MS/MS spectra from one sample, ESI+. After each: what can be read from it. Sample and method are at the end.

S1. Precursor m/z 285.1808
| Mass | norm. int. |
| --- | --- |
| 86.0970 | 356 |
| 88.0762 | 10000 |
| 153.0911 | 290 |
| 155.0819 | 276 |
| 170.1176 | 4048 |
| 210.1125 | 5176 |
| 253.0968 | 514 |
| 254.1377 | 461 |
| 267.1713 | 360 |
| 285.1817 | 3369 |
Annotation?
Best ion formula, uncertain: C14H25N2O4+. Confidence 0.82. RT = 4.6 min.
Peak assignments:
88.0762 = C4H10NO+ (loss of C10H15NO3)
170.1176 = C9H16NO2+ (loss of C5H9NO2)
210.1125 = C11H16NO3+ (loss of C3H9NO)
285.1817 = precursor

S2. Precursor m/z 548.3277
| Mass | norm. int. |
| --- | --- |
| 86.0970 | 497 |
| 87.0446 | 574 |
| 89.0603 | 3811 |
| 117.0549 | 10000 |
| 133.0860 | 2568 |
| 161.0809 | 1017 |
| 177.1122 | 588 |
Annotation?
Likely COC(=O)COCCOCCOCCOCCOCCOCCOCCOCCOCCOCCO (C23H46O13, [M+NH4]+). Likely class: Carboxylic acids and derivatives. Confidence 0.73. RT = 4.9 min.
Candidates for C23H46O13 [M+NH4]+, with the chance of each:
COC(=O)COCCOCCOCCOCCOCCOCCOCCOCCOCCOCCO, p=0.73
O=C(O)CCOCCOCCOCCOCCOCCOCCOCCOCCOCCOCCO, p=0.04
not listed, p=0.23
Peak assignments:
87.0446 = C4H7O2+
89.0603 = C4H9O2+ (*CCOCCO)
117.0549 = C5H9O3+
161.0809 = C7H13O4+
177.1122 = C8H17O4+ (*CCOCCOCCOCCO)

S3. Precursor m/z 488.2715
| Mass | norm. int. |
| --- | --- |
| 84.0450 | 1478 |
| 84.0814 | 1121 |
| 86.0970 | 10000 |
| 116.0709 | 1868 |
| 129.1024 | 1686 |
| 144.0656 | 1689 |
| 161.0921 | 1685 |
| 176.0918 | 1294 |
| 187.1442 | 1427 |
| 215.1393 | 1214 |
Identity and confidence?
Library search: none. Formula: undetermined. Fragments with one fitting formula: 161.0921 C6H13N2O3+, 144.0656 C6H10NO3+, 129.1024 C6H13N2O+, 116.0709 C5H10NO2+. RT = 4.2 min

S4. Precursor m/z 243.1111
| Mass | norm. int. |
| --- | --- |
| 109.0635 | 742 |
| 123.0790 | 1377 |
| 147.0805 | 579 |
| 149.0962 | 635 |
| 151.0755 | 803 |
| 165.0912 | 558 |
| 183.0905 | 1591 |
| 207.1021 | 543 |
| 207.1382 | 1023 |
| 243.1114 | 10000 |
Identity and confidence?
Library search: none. Formula: undetermined. Mass differences fit C2H4O2 to 183.0905. Fragments with one fitting formula: 165.0912 C10H13O2+, 151.0755 C9H11O2+, 149.0962 C10H13O+. RT = 4.6 min

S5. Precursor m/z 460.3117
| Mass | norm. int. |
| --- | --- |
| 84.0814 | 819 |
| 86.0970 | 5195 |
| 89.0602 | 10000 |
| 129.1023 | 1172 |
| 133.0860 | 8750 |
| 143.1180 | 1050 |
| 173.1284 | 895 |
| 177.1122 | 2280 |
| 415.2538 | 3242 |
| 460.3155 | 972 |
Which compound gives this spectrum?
Best ion formula, uncertain: C20H46NO10+. Confidence 0.65. RT = 3.7 min.
Peak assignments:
89.0602 = C4H9O2+
177.1122 = C8H17O4+
415.2538 = C18H39O10+ (loss of C2H7N)
460.3155 = precursor

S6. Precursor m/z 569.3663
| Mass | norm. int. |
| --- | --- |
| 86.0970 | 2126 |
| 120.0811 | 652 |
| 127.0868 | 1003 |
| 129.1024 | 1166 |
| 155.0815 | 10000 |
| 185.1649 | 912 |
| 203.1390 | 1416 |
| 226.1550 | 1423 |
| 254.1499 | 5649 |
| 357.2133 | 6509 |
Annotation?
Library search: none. Formula: undetermined. Fragments with one fitting formula: 155.0815 C7H11N2O2+, 129.1024 C6H13N2O+, 127.0868 C6H11N2O+, 120.0811 C8H10N+. RT = 4.6 min

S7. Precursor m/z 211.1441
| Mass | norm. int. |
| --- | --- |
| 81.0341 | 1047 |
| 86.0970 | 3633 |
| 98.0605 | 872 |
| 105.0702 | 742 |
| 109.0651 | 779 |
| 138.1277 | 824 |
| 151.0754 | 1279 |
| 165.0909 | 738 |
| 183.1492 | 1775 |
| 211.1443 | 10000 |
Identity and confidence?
C11H19N2O2+; most likely C11H18N2O2 as [M+H]+. No structure assigned. This scan alone may not settle the call. Confidence 0.90. RT = 3.9 min.
Peak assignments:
81.0341 = C5H5O+ (loss of C6H14N2O)
86.0970 = C5H12N+ (loss of C6H7NO2)
98.0605 = C5H8NO+ (loss of C6H11NO)
105.0702 = C8H9+ (loss of C3H10N2O2)
109.0651 = C7H9O+ (loss of C4H10N2O)
138.1277 = C9H16N+ (loss of C2H3NO2)
151.0754 = C9H11O2+ (loss of C2H8N2)
165.0909 = C10H13O2+ (loss of CH6N2)
183.1492 = C10H19N2O+ (loss of CO)
211.1443 = precursor

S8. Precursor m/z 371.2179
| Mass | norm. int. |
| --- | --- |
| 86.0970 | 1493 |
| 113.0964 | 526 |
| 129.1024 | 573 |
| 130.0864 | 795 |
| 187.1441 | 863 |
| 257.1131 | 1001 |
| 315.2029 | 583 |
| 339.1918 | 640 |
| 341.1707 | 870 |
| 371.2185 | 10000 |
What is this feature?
Best ion formula, uncertain: C18H31N2O6+. Another ion of the same compound would help confirm this. Confidence 0.68. RT = 4.2 min.
Peak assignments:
86.0970 = C5H12N+
113.0964 = C7H13O+
129.1024 = C6H13N2O+
130.0864 = C6H12NO2+
187.1441 = C9H19N2O2+ (loss of C9H12O4)
257.1131 = C11H17N2O5+ (loss of C7H14O)
339.1918 = C17H27N2O5+ (loss of CH4O)
341.1707 = C16H25N2O6+ (loss of C2H6)
371.2185 = precursor

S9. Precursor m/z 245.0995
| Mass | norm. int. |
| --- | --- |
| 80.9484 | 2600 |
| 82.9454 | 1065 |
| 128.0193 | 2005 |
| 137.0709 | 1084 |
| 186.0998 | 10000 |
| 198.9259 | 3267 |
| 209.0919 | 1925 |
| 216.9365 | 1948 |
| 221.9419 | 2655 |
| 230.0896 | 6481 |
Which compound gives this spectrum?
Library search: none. Formula: undetermined. Fragments with one fitting formula: 137.0709 C7H9N2O+. RT = 0.7 min

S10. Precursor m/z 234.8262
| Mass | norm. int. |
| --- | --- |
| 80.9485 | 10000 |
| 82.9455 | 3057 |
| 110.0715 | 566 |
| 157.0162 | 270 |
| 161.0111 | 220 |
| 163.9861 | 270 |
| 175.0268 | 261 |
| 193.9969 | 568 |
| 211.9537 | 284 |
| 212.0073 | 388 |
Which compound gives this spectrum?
Likely inorganic or metal-containing ion. Confidence 0.80. RT = 0.9 min

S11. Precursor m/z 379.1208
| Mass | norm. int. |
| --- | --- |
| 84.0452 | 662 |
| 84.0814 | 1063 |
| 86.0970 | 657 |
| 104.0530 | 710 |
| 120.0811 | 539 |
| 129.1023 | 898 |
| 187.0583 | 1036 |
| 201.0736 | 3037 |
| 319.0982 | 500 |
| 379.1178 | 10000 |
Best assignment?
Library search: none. Formula: undetermined. Fragments with one fitting formula: 129.1023 C6H13N2O+, 120.0811 C8H10N+. RT = 1.0 min

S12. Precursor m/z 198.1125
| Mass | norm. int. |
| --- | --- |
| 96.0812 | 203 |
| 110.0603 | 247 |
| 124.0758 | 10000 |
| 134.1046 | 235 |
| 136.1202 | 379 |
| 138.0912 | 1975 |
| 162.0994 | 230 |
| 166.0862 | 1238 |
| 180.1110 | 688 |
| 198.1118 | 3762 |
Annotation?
C10H16NO3+; most likely C10H15NO3 as [M+H]+. No structure assigned. Confidence 0.73. RT = 4.9 min.
Peak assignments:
124.0758 = C7H10NO+ (loss of C3H6O2)
138.0912 = C8H12NO+ (loss of C2H4O2)
166.0862 = C9H12NO2+ (loss of CH4O)
198.1118 = precursor

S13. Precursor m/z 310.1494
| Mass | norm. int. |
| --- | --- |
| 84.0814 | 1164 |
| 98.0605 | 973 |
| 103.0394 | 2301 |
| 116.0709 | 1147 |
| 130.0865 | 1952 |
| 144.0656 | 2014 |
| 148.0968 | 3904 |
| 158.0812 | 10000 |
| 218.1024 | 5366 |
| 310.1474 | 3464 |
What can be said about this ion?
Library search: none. Formula candidates: C12H24NO8+ (78% of fragment height). If C12H24NO8+: assigned ions: 218.1024 C9H16NO5+, 158.0812 C7H12NO3+, 103.0394 C4H7O3+. Mass differences fit C6H10O5 to 148.0968, C6H12O6 to 130.0865. RT = 1.0 min

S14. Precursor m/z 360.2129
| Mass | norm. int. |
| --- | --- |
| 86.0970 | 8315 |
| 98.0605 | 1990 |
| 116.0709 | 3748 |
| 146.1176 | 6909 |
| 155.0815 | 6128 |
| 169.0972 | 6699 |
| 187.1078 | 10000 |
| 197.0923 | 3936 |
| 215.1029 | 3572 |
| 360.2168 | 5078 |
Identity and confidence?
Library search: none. Formula: undetermined. Fragments with one fitting formula: 169.0972 C8H13N2O2+, 155.0815 C7H11N2O2+, 146.1176 C7H16NO2+, 116.0709 C5H10NO2+, 98.0605 C5H8NO+. RT = 4.5 min

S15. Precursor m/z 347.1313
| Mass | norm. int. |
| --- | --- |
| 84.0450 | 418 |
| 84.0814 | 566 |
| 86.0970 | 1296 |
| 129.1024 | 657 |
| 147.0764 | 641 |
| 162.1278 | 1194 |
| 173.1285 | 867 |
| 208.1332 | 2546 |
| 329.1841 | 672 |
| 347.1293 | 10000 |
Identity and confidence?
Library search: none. Formula: undetermined. Fragments with one fitting formula: 173.1285 C8H17N2O2+, 147.0764 C5H11N2O3+, 129.1024 C6H13N2O+. RT = 2.3 min

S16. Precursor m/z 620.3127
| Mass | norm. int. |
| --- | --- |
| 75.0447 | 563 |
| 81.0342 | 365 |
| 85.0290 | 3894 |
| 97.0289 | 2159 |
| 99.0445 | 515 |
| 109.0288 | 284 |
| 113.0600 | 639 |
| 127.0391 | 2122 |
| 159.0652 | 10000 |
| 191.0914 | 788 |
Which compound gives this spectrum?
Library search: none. Formula: undetermined. Fragments with one fitting formula: 159.0652 C7H11O4+, 127.0391 C6H7O3+, 113.0600 C6H9O2+, 99.0445 C5H7O2+, 97.0289 C5H5O2+. RT = 2.2 min

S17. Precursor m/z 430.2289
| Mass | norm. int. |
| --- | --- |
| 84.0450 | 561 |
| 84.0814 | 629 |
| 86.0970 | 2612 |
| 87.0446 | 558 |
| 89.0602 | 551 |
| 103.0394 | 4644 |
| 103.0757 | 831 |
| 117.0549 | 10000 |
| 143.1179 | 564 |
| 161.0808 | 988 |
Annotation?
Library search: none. Formula candidates: C17H36NO11+ (65% of fragment height). Fragments with one fitting formula: 161.0808 C7H13O4+, 143.1179 C7H15N2O+, 117.0549 C5H9O3+, 103.0757 C5H11O2+, 103.0394 C4H7O3+, 89.0602 C4H9O2+. RT = 4.4 min

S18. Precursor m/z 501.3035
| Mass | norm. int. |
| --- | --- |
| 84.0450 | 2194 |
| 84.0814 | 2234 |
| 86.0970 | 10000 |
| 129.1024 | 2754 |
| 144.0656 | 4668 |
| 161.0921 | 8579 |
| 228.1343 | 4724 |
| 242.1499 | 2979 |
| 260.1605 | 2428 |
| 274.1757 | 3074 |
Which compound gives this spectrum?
C22H41N6O7+; most likely C22H40N6O7 as [M+H]+. No structure assigned. Confidence 0.72. RT = 3.5 min.
Peak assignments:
84.0450 = C4H6NO+
84.0814 = C5H10N+
86.0970 = C5H12N+
129.1024 = C6H13N2O+
144.0656 = C6H10NO3+
161.0921 = C6H13N2O3+
228.1343 = C10H18N3O3+
242.1499 = C11H20N3O3+
260.1605 = C11H22N3O4+
274.1757 = C12H24N3O4+

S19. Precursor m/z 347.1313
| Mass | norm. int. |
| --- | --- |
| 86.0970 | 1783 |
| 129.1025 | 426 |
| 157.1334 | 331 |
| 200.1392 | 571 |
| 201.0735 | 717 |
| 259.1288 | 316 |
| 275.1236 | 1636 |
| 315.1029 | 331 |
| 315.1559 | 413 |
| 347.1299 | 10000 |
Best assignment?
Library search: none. Formula: undetermined. Mass differences fit C6H10O4 to 201.0735. Fragments with one fitting formula: 157.1334 C8H17N2O+, 129.1025 C6H13N2O+. RT = 1.3 min

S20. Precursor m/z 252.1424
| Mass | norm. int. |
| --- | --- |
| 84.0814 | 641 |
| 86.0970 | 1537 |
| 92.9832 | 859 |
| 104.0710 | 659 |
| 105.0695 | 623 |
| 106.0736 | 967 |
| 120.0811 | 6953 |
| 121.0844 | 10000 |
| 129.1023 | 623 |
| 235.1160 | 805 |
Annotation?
Best ion formula, uncertain: C13H19N2O3+. What was isolated is the M+1 isotope of that ion. RT = 3.4 min

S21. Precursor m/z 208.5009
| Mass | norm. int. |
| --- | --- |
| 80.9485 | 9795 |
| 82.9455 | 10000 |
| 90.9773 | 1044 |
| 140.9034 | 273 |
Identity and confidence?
Likely inorganic or metal-containing ion. Confidence 0.80. RT = 0.6 min

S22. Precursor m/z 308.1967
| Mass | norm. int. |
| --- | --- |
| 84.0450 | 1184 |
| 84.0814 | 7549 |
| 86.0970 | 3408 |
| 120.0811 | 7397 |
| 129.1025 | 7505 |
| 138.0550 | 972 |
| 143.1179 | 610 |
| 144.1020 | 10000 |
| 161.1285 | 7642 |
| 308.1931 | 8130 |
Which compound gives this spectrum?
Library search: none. Formula: undetermined. Fragments with one fitting formula: 161.1285 C7H17N2O2+, 144.1020 C7H14NO2+, 143.1179 C7H15N2O+, 138.0550 C7H8NO2+, 129.1025 C6H13N2O+, 120.0811 C8H10N+. RT = 2.2 min

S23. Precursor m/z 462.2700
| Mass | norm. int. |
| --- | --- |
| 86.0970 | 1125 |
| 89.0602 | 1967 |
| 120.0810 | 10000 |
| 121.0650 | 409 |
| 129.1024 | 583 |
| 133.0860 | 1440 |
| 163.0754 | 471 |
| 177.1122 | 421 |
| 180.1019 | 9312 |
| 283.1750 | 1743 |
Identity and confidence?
Best ion formula, uncertain: C22H40NO9+. The call may need more than this one scan. Confidence 0.53. RT = 2.9 min.
Peak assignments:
89.0602 = C4H9O2+
121.0650 = C8H9O+
163.0754 = C10H11O2+
177.1122 = C8H17O4+
180.1019 = C10H14NO2+
283.1750 = C12H27O7+ (loss of C10H13NO2)

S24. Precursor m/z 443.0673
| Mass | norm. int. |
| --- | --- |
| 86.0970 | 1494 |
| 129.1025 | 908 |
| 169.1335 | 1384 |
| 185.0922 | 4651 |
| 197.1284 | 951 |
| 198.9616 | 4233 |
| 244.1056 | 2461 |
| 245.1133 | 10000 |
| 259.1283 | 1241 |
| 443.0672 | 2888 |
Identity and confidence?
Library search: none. Formula candidates: C18H20ClN2O7S+ (81% of fragment height). Fragments with one fitting formula: 169.1335 C9H17N2O+, 129.1025 C6H13N2O+. RT = 3.1 min

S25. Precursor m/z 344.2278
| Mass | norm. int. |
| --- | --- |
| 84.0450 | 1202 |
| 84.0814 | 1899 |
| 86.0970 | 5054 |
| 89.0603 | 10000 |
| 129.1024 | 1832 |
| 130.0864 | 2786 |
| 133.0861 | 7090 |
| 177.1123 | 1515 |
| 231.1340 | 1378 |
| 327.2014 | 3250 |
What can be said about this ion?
Best ion formula, uncertain: C14H34NO8+. Confidence 0.57. RT = 3.5 min.
Peak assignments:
89.0603 = C4H9O2+
177.1123 = C8H17O4+ (loss of C6H17NO4)
327.2014 = C14H31O8+ (loss of NH3)

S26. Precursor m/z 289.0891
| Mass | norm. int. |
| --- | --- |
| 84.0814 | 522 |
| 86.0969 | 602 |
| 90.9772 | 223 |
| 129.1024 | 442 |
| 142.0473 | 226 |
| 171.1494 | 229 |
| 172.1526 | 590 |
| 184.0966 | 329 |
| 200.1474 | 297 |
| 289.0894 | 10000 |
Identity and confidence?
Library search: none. Formula: undetermined. Fragments with one fitting formula: 86.0969 C5H12N+. RT = 1.3 min

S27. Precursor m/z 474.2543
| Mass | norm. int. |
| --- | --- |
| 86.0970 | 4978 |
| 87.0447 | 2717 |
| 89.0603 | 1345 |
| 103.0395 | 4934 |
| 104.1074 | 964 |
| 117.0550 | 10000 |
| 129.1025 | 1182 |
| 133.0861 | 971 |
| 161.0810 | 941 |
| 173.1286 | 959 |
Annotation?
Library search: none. Formula: undetermined. Fragments with one fitting formula: 173.1286 C8H17N2O2+, 161.0810 C7H13O4+, 129.1025 C6H13N2O+, 117.0550 C5H9O3+, 104.1074 C5H14NO+, 103.0395 C4H7O3+. RT = 4.6 min

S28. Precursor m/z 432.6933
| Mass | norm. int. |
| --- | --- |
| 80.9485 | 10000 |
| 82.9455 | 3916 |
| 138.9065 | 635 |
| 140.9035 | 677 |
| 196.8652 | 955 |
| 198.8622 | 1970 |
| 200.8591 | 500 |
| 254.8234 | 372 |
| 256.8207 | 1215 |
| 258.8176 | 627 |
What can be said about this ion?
Likely inorganic or metal-containing ion. Confidence 0.80. RT = 0.9 min

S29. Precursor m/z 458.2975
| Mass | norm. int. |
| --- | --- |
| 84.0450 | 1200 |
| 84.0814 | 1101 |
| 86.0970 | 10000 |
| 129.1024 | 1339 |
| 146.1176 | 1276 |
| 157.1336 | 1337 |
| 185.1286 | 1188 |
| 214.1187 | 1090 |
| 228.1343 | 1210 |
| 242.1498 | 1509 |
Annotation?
Best ion formula, uncertain: C21H40N5O6+. Confidence 0.51. RT = 4.6 min.
Peak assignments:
84.0450 = C4H6NO+
84.0814 = C5H10N+
86.0970 = C5H12N+
129.1024 = C6H13N2O+
146.1176 = C7H16NO2+
157.1336 = C8H17N2O+
185.1286 = C9H17N2O2+
214.1187 = C9H16N3O3+
228.1343 = C10H18N3O3+
242.1498 = C11H20N3O3+

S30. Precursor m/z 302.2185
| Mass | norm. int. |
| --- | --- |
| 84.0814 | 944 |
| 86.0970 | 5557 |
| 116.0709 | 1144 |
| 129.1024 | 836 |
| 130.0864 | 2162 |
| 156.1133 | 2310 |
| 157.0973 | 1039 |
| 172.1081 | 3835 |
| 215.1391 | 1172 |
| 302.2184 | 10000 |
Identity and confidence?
C13H28N5O3+; most likely C13H27N5O3 as [M+H]+. No structure assigned. Likely class: Carboxylic acids and derivatives. Confidence 0.86. RT = 1.5 min.
Peak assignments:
84.0814 = C5H10N+
86.0970 = C5H12N+
116.0709 = C5H10NO2+ (loss of C8H18N4O)
129.1024 = C6H13N2O+ (loss of C7H15N3O2)
130.0864 = C6H12NO2+ (loss of C7H16N4O)
156.1133 = C7H14N3O+ (loss of C6H14N2O2)
157.0973 = C7H13N2O2+ (loss of C6H15N3O)
172.1081 = C7H14N3O2+ (loss of C6H14N2O)
215.1391 = C10H19N2O3+ (loss of C3H9N3)
302.2184 = precursor

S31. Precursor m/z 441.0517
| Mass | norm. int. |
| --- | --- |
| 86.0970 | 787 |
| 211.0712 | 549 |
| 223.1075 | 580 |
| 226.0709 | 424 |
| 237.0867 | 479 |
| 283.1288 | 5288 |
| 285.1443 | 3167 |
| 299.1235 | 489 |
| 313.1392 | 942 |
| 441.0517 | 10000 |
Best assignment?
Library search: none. Formula: undetermined. RT = 3.3 min

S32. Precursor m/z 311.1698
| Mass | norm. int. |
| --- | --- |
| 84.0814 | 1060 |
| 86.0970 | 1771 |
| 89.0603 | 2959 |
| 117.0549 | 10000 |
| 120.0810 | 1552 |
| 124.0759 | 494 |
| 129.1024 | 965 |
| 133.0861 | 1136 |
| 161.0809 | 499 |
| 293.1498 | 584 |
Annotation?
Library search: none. Formula: undetermined. Fragments with one fitting formula: 129.1024 C6H13N2O+, 120.0810 C8H10N+, 117.0549 C5H9O3+. RT = 3.7 min

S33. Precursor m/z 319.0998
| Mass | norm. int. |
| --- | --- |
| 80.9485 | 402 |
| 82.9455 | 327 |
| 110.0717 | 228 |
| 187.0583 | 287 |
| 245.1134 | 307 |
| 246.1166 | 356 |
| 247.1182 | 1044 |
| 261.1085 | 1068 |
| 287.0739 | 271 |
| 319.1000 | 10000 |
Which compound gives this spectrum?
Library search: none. Formula: undetermined. Mass differences fit CH4O to 287.0739, C5H8O4 to 187.0583. Fragments with one fitting formula: 110.0717 C5H8N3+. RT = 0.9 min

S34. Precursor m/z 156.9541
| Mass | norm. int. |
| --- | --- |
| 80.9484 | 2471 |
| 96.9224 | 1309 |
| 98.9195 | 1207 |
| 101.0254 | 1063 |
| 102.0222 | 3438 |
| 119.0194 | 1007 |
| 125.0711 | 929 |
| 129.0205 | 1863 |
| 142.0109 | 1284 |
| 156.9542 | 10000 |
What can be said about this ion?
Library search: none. Formula: undetermined. RT = 0.7 min

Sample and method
Source given for the study: environmental samples
Acquired on: Q Exactive
Material: seawater dissolved organic matter
Method: IODA acquisition, positive mode
Data set: IODA Seawater Metabolomics from California Redtide 2020
Accession: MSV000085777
